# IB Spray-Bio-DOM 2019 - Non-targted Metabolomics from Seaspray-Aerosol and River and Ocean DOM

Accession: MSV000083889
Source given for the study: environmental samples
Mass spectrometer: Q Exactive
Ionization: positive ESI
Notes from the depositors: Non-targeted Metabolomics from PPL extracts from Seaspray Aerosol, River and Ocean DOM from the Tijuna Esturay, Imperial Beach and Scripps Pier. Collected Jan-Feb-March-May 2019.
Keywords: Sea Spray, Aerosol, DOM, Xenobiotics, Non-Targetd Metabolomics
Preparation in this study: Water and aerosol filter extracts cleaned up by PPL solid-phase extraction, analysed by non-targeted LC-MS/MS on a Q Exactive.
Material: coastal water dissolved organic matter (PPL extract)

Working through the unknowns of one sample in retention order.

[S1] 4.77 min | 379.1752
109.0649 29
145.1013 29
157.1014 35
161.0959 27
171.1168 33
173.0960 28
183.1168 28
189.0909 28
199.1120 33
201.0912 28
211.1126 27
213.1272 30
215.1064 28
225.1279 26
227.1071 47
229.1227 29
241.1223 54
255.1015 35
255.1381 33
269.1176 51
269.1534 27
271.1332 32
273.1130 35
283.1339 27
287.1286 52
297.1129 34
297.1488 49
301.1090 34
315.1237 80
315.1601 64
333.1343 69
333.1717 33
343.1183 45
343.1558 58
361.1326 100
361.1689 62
Mass differences fit C2H6O to 333.1343, CH2O2 + H2O to 315.1601, C6H12O6 to 199.1120. Fragments with one fitting formula: 171.1168 C13H15+, 161.0959 C11H13O+, 157.1014 C12H13+, 145.1013 C11H13+, 109.0649 C7H9O+. No confident formula. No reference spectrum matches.

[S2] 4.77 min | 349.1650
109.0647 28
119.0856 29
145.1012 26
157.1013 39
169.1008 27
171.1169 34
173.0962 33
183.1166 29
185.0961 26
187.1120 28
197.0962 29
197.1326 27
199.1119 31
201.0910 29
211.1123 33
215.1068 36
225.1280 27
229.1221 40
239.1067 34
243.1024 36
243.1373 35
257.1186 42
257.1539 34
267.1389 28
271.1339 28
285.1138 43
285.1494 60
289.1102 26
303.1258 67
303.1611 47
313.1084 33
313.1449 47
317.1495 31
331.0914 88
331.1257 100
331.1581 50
Likely formula C19H24O6 ([M+H]+, ion C19H25O6+).
Fragment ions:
- 285.1494: C18H21O3+ (CH2O2 + H2O lost)
- 271.1339: C17H19O3+ (C2H6O3 lost)
- 267.1389: C18H19O2+ (CH6O4 lost)
- 257.1539: C17H21O2+ (C2H4O4 lost)
- 243.1373: C16H19O2+ (C3H6O4 lost)
- 243.1024: C15H15O3+ (C4H10O3 lost)
- 239.1067: C16H15O2+ (C3H10O4 lost)
- 229.1221: C15H17O2+ (C4H8O4 lost)
- 225.1280: C16H17O+ (C3H8O5 lost)
- 215.1068: C14H15O2+ (C5H10O4 lost)
- 211.1123: C15H15O+ (C4H10O5 lost)
- 201.0910: C13H13O2+ (C6H12O4 lost)
- 199.1119: C14H15O+ (C5H10O5 lost)
- 197.1326: C15H17+ (C4H8O6 lost)
- 197.0962: C14H13O+ (C5H12O5 lost)
- 187.1120: C13H15O+ (C6H10O5 lost)
- 185.0961: C13H13O+ (C6H12O5 lost)
- 183.1166: C14H15+ (C5H10O6 lost)
- 173.0962: C12H13O+ (C7H12O5 lost)
- 171.1169: C13H15+ (C6H10O6 lost)
- 169.1008: C13H13+ (C6H12O6 lost)
- 157.1013: C12H13+ (C7H12O6 lost)
- 145.1012: C11H13+
- 119.0856: C9H11+
- 109.0647: C7H9O+

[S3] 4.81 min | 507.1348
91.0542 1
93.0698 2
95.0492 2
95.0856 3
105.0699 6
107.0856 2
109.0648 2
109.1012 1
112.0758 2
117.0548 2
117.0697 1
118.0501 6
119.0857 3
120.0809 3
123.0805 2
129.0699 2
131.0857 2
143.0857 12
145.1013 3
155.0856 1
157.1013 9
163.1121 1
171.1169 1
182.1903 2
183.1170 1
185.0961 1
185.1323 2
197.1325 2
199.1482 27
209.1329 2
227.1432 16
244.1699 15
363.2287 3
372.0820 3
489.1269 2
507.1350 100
Fragments with one fitting formula: 171.1169 C13H15+, 157.1013 C12H13+, 155.0856 C12H11+, 145.1013 C11H13+, 143.0857 C11H11+, 131.0857 C10H11+, 129.0699 C10H9+, 123.0805 C8H11O+, 120.0809 C8H10N+, 119.0857 C9H11+, 118.0501 C4H8NO3+, 117.0548 C5H9O3+, 112.0758 C6H10NO+, 109.1012 C8H13+, 109.0648 C7H9O+, 107.0856 C8H11+, 105.0699 C8H9+, 95.0856 C7H11+, 95.0492 C6H7O+, 93.0698 C7H9+. No confident formula. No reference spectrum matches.

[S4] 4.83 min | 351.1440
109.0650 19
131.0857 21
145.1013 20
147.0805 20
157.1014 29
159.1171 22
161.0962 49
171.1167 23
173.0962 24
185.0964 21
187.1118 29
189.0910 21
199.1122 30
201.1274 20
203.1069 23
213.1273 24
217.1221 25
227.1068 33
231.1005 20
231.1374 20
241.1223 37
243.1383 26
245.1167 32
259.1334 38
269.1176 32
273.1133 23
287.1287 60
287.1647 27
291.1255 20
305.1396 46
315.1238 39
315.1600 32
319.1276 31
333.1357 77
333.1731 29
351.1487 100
Mass differences fit 2 H2O to 315.1238, CH2O2 to 305.1396, CH2O2 + H2O to 287.1287, C6H10O5 to 189.0910. Fragments with one fitting formula: 171.1167 C13H15+, 159.1171 C12H15+, 157.1014 C12H13+, 145.1013 C11H13+, 131.0857 C10H11+, 109.0650 C7H9O+. No confident formula. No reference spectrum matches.

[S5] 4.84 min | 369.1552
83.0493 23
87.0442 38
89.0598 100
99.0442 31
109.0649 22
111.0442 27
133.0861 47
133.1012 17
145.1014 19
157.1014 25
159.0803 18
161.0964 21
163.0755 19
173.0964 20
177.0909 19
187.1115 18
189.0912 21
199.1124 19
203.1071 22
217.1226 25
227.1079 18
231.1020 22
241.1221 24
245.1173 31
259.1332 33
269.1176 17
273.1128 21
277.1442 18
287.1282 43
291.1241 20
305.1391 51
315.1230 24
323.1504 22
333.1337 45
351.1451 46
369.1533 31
Best ion formula, uncertain: C18H25O8+.
Fragment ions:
- 369.1533: precursor
- 351.1451: C18H23O7+ (H2O lost)
- 333.1337: C18H21O6+ (2 H2O lost)
- 315.1230: C18H19O5+ (3 H2O lost)
- 305.1391: C17H21O5+ (CH2O2 + H2O lost)
- 287.1282: C17H19O4+ (CH6O4 lost)
- 277.1442: C16H21O4+ (C2H4O4 lost)
- 273.1128: C16H17O4+ (C2H8O4 lost)
- 269.1176: C17H17O3+ (CH8O5 lost)
- 259.1332: C16H19O3+ (C2H6O5 lost)
- 245.1173: C15H17O3+ (C3H8O5 lost)
- 241.1221: C16H17O2+ (C2H8O6 lost)
- 231.1020: C14H15O3+ (C4H10O5 lost)
- 217.1226: C14H17O2+ (C4H8O6 lost)
- 203.1071: C13H15O2+ (C5H10O6 lost)
- 199.1124: C14H15O+ (C4H10O7 lost)
- 189.0912: C12H13O2+ (C6H12O6 lost)
- 187.1115: C13H15O+ (C5H10O7 lost)
- 177.0909: C11H13O2+ (C7H12O6 lost)
- 173.0964: C12H13O+ (C6H12O7 lost)
- 163.0755: C10H11O2+
- 161.0964: C11H13O+
- 159.0803: C11H11O+
- 157.1014: C12H13+
- 145.1014: C11H13+
- 133.1012: C10H13+
- 133.0861: C6H13O3+
- 111.0442: C6H7O2+
- 109.0649: C7H9O+
- 99.0442: C5H7O2+
- 89.0598: C4H9O2+
- 87.0442: C4H7O2+
- 83.0493: C5H7O+

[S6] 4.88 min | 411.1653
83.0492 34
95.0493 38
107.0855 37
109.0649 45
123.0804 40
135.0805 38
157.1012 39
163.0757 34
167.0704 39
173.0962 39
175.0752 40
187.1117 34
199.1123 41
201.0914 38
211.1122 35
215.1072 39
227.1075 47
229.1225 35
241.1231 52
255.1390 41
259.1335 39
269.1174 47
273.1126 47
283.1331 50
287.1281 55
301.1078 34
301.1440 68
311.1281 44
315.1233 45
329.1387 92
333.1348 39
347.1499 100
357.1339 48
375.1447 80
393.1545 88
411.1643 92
Tentatively Bruceine D, CC1=CC(=O)C(O)C2(C)C1CC1OC(=O)C(O)C3(O)C4(C)OCC13C2C(O)C4O or a related isomer (C20H26O9, [M+H]+).
Fragment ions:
- 411.1643: precursor
- 393.1545: C20H25O8+ (H2O lost)
- 375.1447: C20H23O7+ (2 H2O lost)
- 357.1339: C20H21O6+ (3 H2O lost)
- 347.1499: C19H23O6+ (CH2O2 + H2O lost)
- 329.1387: C19H21O5+ (CH6O4 lost)
- 315.1233: C18H19O5+ (C2H8O4 lost)
- 311.1281: C19H19O4+ (CH8O5 lost)
- 301.1440: C18H21O4+ (C2H6O5 lost)
- 301.1078: C17H17O5+ (C3H10O4 lost)
- 287.1281: C17H19O4+ (C3H8O5 lost)
- 283.1331: C18H19O3+ (C2H8O6 lost)
- 273.1126: C16H17O4+ (C4H10O5 lost)
- 269.1174: C17H17O3+ (C3H10O6 lost)
- 259.1335: C16H19O3+ (C4H8O6 lost)
- 255.1390: C17H19O2+ (C3H8O7 lost)
- 241.1231: C16H17O2+ (C4H10O7 lost)
- 229.1225: C15H17O2+ (C5H10O7 lost)
- 227.1075: C15H15O2+ (C5H12O7 lost)
- 215.1072: C14H15O2+ (C6H12O7 lost)
- 211.1122: C15H15O+
- 201.0914: C13H13O2+
- 199.1123: C14H15O+
- 187.1117: C13H15O+
- 175.0752: C11H11O2+
- 173.0962: C12H13O+
- 167.0704: C9H11O3+
- 163.0757: C10H11O2+
- 157.1012: C12H13+
- 135.0805: C9H11O+
- 123.0804: C8H11O+
- 109.0649: C7H9O+
- 107.0855: C8H11+
- 95.0493: C6H7O+
- 83.0492: C5H7O+

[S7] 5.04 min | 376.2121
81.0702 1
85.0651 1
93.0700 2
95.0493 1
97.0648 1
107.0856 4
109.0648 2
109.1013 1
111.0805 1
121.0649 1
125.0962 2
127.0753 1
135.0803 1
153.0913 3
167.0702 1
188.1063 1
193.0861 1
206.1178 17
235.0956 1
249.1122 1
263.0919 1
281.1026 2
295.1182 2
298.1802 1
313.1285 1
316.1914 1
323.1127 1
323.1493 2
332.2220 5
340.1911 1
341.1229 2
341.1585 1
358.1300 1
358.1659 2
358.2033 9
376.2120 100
Likely formula C21H29NO5 ([M+H]+, ion C21H30NO5+).
Fragment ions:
- 376.2120: precursor
- 340.1911: C21H26NO3+ (2 H2O lost)
- 332.2220: C20H30NO3+ (CO2 lost)
- 316.1914: C19H26NO3+ (C2H4O2 lost)
- 298.1802: C19H24NO2+ (C2H6O3 lost)
- 263.0919: C14H15O5+ (C7H15N lost)
- 249.1122: C14H17O4+ (C7H13NO lost)
- 206.1178: C12H16NO2+ (C9H14O3 lost)
- 193.0861: C11H13O3+ (C10H17NO2 lost)
- 188.1063: C12H14NO+ (C9H16O4 lost)
- 167.0702: C9H11O3+
- 153.0913: C9H13O2+
- 135.0803: C9H11O+
- 127.0753: C7H11O2+
- 125.0962: C8H13O+
- 121.0649: C8H9O+
- 111.0805: C7H11O+
- 109.1013: C8H13+
- 109.0648: C7H9O+
- 107.0856: C8H11+
- 97.0648: C6H9O+
- 95.0493: C6H7O+
- 93.0700: C7H9+
- 85.0651: C5H9O+
- 81.0702: C6H9+

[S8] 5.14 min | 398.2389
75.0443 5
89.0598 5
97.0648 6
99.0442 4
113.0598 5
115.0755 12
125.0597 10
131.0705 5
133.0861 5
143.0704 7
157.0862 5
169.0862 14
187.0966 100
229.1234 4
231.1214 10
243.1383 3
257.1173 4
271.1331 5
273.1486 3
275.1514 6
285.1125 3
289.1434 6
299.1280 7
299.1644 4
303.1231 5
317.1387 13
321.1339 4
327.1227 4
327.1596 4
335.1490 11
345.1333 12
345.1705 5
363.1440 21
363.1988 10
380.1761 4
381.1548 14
Likely formula C17H32O9 ([M+NH4]+, ion C17H36NO9+). This scan alone may not settle the call.
Chance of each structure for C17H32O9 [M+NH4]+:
- 13% O=C(O)CCCCCC(=O)OCCOCCOCCOCCOCCO (in silico)
- 87% something else
Fragment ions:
- 187.0966: C9H15O4+
- 169.0862: C9H13O3+
- 157.0862: C8H13O3+
- 143.0704: C7H11O3+
- 133.0861: C6H13O3+
- 131.0705: C6H11O3+
- 125.0597: C7H9O2+
- 115.0755: C6H11O2+
- 113.0598: C6H9O2+
- 97.0648: C6H9O+
- 89.0598: C4H9O2+
- 75.0443: C3H7O2+

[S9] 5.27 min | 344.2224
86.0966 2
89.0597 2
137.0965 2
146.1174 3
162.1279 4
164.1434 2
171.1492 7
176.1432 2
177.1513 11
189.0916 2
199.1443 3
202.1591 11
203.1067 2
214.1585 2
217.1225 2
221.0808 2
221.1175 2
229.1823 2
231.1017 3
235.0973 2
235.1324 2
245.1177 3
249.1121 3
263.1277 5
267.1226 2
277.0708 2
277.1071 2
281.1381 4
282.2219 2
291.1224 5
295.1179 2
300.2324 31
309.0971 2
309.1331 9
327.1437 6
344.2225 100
Composition C21H30NO3+; not identified further. This scan alone may not settle the call.
Fragment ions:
- 344.2225: precursor
- 300.2324: C20H30NO+ (CO2 lost)
- 282.2219: C20H28N+ (CH2O3 lost)
- 245.1177: C15H17O3+ (C6H13N lost)
- 235.1324: C14H19O3+ (C7H11N lost)
- 231.1017: C14H15O3+ (C7H15N lost)
- 221.1175: C13H17O3+ (C8H13N lost)
- 217.1225: C14H17O2+ (C7H13NO lost)
- 214.1585: C15H20N+ (C6H10O3 lost)
- 203.1067: C13H15O2+ (C8H15NO lost)
- 202.1591: C14H20N+ (C7H10O3 lost)
- 189.0916: C12H13O2+ (C9H17NO lost)
- 177.1513: C12H19N+•
- 176.1432: C12H18N+ (C9H12O3 lost)
- 164.1434: C11H18N+ (C10H12O3 lost)
- 162.1279: C11H16N+ (C10H14O3 lost)
- 146.1174: C7H16NO2+ (C14H14O lost)
- 137.0965: C9H13O+
- 86.0966: C5H12N+

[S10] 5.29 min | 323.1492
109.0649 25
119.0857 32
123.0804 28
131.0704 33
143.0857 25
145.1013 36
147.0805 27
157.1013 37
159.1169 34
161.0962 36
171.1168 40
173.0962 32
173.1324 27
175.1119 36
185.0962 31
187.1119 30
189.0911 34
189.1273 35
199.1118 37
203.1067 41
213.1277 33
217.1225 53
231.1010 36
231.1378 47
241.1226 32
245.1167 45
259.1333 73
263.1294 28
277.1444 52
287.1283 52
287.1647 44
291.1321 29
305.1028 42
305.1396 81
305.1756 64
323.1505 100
Likely formula C17H22O6 ([M+H]+, ion C17H23O6+).
Fragment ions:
- 323.1505: precursor
- 287.1283: C17H19O4+ (2 H2O lost)
- 277.1444: C16H21O4+ (CH2O2 lost)
- 259.1333: C16H19O3+ (CH2O2 + H2O lost)
- 245.1167: C15H17O3+ (C2H6O3 lost)
- 241.1226: C16H17O2+ (CH6O4 lost)
- 231.1378: C15H19O2+ (C2H4O4 lost)
- 231.1010: C14H15O3+ (C3H8O3 lost)
- 217.1225: C14H17O2+ (C3H6O4 lost)
- 213.1277: C15H17O+ (C2H6O5 lost)
- 203.1067: C13H15O2+ (C4H8O4 lost)
- 199.1118: C14H15O+ (C3H8O5 lost)
- 189.1273: C13H17O+ (C4H6O5 lost)
- 189.0911: C12H13O2+ (C5H10O4 lost)
- 187.1119: C13H15O+ (C4H8O5 lost)
- 185.0962: C13H13O+ (C4H10O5 lost)
- 175.1119: C12H15O+ (C5H8O5 lost)
- 173.1324: C13H17+ (C4H6O6 lost)
- 173.0962: C12H13O+ (C5H10O5 lost)
- 171.1168: C13H15+ (C4H8O6 lost)
- 161.0962: C11H13O+ (C6H10O5 lost)
- 159.1169: C12H15+ (C5H8O6 lost)
- 157.1013: C12H13+ (C5H10O6 lost)
- 147.0805: C10H11O+ (C7H12O5 lost)
- 145.1013: C11H13+ (C6H10O6 lost)
- 143.0857: C11H11+ (C6H12O6 lost)
- 131.0704: C6H11O3+ (C11H12O3 lost)
- 123.0804: C8H11O+
- 119.0857: C9H11+
- 109.0649: C7H9O+

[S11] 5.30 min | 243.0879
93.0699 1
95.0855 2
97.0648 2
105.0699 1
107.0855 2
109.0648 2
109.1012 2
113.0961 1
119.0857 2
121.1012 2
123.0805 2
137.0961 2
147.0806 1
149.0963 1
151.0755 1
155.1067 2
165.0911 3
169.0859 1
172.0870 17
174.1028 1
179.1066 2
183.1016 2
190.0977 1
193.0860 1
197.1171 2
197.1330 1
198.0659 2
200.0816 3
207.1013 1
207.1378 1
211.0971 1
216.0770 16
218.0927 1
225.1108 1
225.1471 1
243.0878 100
[M+H]+ of C12H10N4O2; probably lumichrome, Cc1cc2nc3[nH]c(=O)[nH]c(=O)c3nc2cc1C or a near isomer. Class: Pteridines and derivatives.
Fragment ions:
- 243.0878: precursor
- 216.0770: C11H10N3O2+ (HCN lost)
- 200.0816: C11H10N3O+ (HNCO lost)
- 198.0659: C11H8N3O+ (CH3NO lost)
- 172.0870: C10H10N3+ (C2HNO2 lost)
- 147.0806: C10H11O+ (C2N4O lost)
- 119.0857: C9H11+ (C3N4O2 lost)
- 105.0699: C8H9+ (C4H2N4O2 lost)

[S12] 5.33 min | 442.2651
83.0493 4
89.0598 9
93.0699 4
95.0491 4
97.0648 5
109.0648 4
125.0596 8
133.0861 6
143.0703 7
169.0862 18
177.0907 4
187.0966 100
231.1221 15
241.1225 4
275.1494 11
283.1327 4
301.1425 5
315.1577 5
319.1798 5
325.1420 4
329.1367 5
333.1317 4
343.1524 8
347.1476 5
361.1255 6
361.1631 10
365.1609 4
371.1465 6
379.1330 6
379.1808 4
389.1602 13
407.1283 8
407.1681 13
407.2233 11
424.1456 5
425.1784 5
Likely formula C19H36O10 ([M+NH4]+, ion C19H40NO10+). This scan alone may not settle the call.
Chance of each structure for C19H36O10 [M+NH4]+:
- 13% O=C(O)CCCCCC(=O)OCCOCCOCCOCCOCCOCCO (in silico)
- 87% something else
Fragment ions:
- 231.1221: C11H19O5+
- 187.0966: C9H15O4+
- 169.0862: C9H13O3+
- 143.0703: C7H11O3+
- 133.0861: C6H13O3+
- 125.0596: C7H9O2+
- 97.0648: C6H9O+
- 95.0491: C6H7O+
- 93.0699: C7H9+
- 89.0598: C4H9O2+

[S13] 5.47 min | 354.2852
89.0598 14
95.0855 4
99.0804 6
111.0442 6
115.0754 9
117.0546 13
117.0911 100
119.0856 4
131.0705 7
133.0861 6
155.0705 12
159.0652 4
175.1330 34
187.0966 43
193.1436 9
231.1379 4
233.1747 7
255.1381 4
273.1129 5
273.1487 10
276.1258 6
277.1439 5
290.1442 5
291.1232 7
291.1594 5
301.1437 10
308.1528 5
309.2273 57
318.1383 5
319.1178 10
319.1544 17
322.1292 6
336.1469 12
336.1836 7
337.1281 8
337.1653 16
Best ion formula, uncertain: C17H40NO6+.
Fragment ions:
- 309.2273: C15H33O6+ (C2H7N lost)
- 193.1436: C9H21O4+ (C8H19NO2 lost)
- 187.0966: C9H15O4+ (C8H25NO2 lost)
- 175.1330: C9H19O3+ (C8H21NO3 lost)
- 155.0705: C8H11O3+ (C9H29NO3 lost)
- 133.0861: C6H13O3+
- 131.0705: C6H11O3+
- 117.0911: C6H13O2+
- 117.0546: C5H9O3+
- 115.0754: C6H11O2+
- 111.0442: C6H7O2+
- 99.0804: C6H11O+
- 89.0598: C4H9O2+

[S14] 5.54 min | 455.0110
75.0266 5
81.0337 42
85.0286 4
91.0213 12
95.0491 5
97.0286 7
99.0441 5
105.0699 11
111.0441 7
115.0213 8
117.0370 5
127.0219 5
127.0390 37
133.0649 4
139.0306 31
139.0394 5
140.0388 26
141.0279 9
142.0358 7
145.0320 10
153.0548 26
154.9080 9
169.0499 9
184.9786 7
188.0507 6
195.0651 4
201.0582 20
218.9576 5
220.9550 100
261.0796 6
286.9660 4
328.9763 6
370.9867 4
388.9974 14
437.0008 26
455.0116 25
Mass differences fit H2O to 437.0008. Fragments with one fitting formula: 169.0499 C8H9O4+, 153.0548 C8H9O3+, 127.0390 C6H7O3+, 111.0441 C6H7O2+, 105.0699 C8H9+, 97.0286 C5H5O2+, 81.0337 C5H5O+. No confident formula. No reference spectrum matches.

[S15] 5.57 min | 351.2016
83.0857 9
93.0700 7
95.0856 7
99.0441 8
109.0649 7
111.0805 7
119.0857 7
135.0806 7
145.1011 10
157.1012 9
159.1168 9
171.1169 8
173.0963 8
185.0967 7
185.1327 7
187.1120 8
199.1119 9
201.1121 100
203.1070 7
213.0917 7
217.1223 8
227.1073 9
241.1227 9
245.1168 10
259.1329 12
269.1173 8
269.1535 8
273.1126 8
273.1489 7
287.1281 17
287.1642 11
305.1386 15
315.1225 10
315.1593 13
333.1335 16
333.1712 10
Tentatively O=C(O)CCCCCCC(=O)OCCOCCOCCOCCO or a related isomer (C16H30O8, [M+H]+).
Chance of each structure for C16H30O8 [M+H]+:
- 16% O=C(O)CCCCCCC(=O)OCCOCCOCCOCCO
- 84% something else
Fragment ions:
- 217.1223: C14H17O2+ (C2H14O6 lost)
- 203.1070: C13H15O2+ (C3H16O6 lost)
- 201.1121: C10H17O4+ (C6H14O4 lost)
- 187.1120: C13H15O+ (C3H16O7 lost)
- 185.1327: C14H17+ (C2H14O8 lost)
- 185.0967: C13H13O+ (C3H18O7 lost)
- 173.0963: C12H13O+ (C4H18O7 lost)
- 171.1169: C13H15+ (C3H16O8 lost)
- 159.1168: C12H15+ (C4H16O8 lost)
- 157.1012: C12H13+ (C4H18O8 lost)
- 145.1011: C11H13+
- 135.0806: C9H11O+
- 119.0857: C9H11+
- 111.0805: C7H11O+
- 109.0649: C7H9O+
- 99.0441: C5H7O2+
- 95.0856: C7H11+
- 93.0700: C7H9+
- 83.0857: C6H11+
